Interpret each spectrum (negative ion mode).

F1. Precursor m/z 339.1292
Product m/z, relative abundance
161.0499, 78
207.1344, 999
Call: The ion is C13H23O10-. This scan alone may not settle the call. Much of the strong signal is not assigned to this ion. tR 24.9 min. Collision energy 35.

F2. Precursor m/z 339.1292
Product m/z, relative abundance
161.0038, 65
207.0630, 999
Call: The ion is C13H23O10-. This scan alone may not settle the call. Much of the strong signal is not assigned to this ion. tR 24.9 min. Collision energy 35.

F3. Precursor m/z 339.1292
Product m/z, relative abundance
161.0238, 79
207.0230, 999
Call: The ion is C13H23O10-. This scan alone may not settle the call. Much of the strong signal is not assigned to this ion. tR 25.0 min. Collision energy 35.

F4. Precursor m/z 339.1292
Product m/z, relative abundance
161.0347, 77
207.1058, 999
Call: The ion is C13H23O10-. This scan alone may not settle the call. Much of the strong signal is not assigned to this ion. tR 25.0 min. Collision energy 35.

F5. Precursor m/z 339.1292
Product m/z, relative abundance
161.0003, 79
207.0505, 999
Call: C13H23O10-; most likely C13H24O10 as [M-H]-. No structure assigned. Class: Organooxygen compounds. This scan alone may not settle the call. (p = 0.81). tR 25.0 min. Collision energy 35.
Peaks:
- 207.0505 = C7H11O7- (C6H12O3 lost)

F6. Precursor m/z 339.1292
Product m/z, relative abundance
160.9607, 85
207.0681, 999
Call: The ion is C13H23O10-. This scan alone may not settle the call. tR 25.0 min. Collision energy 35.

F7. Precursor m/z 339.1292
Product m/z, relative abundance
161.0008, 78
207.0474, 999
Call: The ion is C13H23O10-. This scan alone may not settle the call. Much of the strong signal is not assigned to this ion. tR 25.1 min. Collision energy 35.

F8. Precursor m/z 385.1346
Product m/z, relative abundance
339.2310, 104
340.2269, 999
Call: The ion is C14H25O12-. This ion alone may not settle the call. Much of the strong signal is not assigned to this ion. tR 25.1 min. Collision energy 35.

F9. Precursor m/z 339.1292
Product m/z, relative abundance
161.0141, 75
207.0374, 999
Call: The ion is C13H23O10-. This scan alone may not settle the call. tR 25.1 min. Collision energy 35.

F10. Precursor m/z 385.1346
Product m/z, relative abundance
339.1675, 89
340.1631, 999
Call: The ion is C14H25O12-. This ion alone may not settle the call. Much of the strong signal is not assigned to this ion. tR 25.1 min. Collision energy 35.

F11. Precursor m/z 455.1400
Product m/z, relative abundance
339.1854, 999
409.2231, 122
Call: Tentative formulas, best first: C20H28N2O6PS-, score 0.14. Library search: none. tR 25.1 min. Collision energy 35.

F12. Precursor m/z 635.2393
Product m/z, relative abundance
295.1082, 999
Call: Ion formula probably C33H31F4N6O3-. (p = 0.52). tR 25.1 min. Collision energy 35.
Peaks:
- 295.1082 = C17H15N2O3-

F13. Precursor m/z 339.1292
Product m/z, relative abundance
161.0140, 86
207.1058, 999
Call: The ion is C13H23O10-. This scan alone may not settle the call. Much of the strong signal is not assigned to this ion. tR 25.1 min. Collision energy 35.

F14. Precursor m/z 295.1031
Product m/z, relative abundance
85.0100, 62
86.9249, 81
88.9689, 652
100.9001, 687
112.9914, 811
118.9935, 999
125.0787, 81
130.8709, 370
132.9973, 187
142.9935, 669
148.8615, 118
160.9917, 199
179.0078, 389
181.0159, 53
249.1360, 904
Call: The ion is C11H19O9-. This scan alone may not settle the call. Much of the strong signal is not assigned to this ion. tR 25.1 min. Collision energy 35.

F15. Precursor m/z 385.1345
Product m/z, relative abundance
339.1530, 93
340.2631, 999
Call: The ion is C14H25O12-. This ion alone may not settle the call. Much of the strong signal is not assigned to this ion. tR 25.1 min. Collision energy 35.

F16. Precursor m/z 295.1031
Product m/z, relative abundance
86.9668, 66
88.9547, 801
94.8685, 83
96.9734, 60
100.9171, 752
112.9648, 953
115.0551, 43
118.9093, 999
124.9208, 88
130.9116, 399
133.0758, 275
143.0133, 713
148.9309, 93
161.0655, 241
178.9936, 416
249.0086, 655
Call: The ion is C11H19O9-. This scan alone may not settle the call. Much of the strong signal is not assigned to this ion. tR 25.1 min. Collision energy 35.

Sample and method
Listed for the study as a whole: Petroselinum crispum, blank sample
Acquired on: LTQ-FT (Thermo Fisher Scientific)
This injection: organism: Petroselinum crispum; treatment: cultivation shelf grown; cultivar: Paramount; tissue: shoot
Title: LC-MS analysis of parsley
